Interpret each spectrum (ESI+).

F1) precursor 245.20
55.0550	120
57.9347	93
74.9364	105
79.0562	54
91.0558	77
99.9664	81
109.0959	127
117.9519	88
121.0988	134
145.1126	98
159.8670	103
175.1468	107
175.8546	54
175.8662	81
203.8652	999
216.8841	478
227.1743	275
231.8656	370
Reads as inorganic or metal-containing ion. This scan alone may not settle the call. Estimated probability 0.78. RT = 1064 s

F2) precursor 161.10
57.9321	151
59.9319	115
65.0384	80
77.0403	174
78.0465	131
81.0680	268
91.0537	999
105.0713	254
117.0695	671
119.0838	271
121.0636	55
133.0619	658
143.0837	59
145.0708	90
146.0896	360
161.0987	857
No confident match or formula. RT = 1066 s

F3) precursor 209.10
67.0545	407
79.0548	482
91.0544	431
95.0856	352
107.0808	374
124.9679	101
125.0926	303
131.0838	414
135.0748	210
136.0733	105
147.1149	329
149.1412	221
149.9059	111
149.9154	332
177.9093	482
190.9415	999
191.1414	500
Reads as inorganic or metal-containing ion. This scan alone may not settle the call. Estimated probability 0.78. RT = 1064 s

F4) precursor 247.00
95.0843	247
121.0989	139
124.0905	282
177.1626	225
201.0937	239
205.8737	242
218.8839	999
Reads as inorganic or metal-containing ion. Estimated probability 0.80. RT = 1064 s

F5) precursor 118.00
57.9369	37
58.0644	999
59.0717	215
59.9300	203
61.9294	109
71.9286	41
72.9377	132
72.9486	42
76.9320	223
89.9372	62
Reads as inorganic or metal-containing ion. This scan alone may not settle the call. Estimated probability 0.78. RT = 1063 s

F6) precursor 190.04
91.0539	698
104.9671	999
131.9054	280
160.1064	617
Reads as inorganic or metal-containing ion. This scan alone may not settle the call. Estimated probability 0.78. RT = 1065 s

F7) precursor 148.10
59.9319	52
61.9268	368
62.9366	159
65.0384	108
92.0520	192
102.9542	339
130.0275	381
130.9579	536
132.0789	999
Reads as inorganic or metal-containing ion. Estimated probability 0.80. RT = 1065 s

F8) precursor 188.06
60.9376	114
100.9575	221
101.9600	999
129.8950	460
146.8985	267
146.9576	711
Reads as inorganic or metal-containing ion. Estimated probability 0.80. RT = 1065 s

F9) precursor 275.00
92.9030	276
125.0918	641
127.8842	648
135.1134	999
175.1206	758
Reads as inorganic or metal-containing ion. This scan alone may not settle the call. Estimated probability 0.78. RT = 1064 s

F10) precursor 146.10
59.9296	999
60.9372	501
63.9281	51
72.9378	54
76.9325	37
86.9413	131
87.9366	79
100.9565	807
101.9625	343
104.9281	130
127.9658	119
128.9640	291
Reads as inorganic or metal-containing ion. Estimated probability 0.80. RT = 1066 s

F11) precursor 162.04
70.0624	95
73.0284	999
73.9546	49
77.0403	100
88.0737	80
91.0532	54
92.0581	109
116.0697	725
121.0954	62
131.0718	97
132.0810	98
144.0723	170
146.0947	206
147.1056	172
Low-mass fragments fit 73.0284 C3H5O2+. RT = 1065 s

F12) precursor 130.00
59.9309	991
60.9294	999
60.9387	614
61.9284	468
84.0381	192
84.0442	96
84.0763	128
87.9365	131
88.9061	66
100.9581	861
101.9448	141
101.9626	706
Reads as inorganic or metal-containing ion. Estimated probability 0.80. RT = 1064 s

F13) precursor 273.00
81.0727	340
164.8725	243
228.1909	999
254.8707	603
Reads as inorganic or metal-containing ion. This scan alone may not settle the call. Estimated probability 0.78. RT = 1064 s

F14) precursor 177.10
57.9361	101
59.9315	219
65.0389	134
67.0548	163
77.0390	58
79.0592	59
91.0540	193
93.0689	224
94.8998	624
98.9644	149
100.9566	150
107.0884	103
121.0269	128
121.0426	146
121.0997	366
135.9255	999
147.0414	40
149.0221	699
Low-mass fragments fit 65.0389 C5H5+. RT = 1066 s

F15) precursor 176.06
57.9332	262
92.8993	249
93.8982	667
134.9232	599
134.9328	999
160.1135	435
Reads as inorganic or metal-containing ion. This scan alone may not settle the call. Estimated probability 0.78. RT = 1065 s

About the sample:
Organism or sample type: Mus musculus
Mass spectrometer: ABI Sciex 5600 TripleTOF
Genotype: Ahr heterozygous (Ahr+/-)
Material: serum
Treatment: none (chow diet)
This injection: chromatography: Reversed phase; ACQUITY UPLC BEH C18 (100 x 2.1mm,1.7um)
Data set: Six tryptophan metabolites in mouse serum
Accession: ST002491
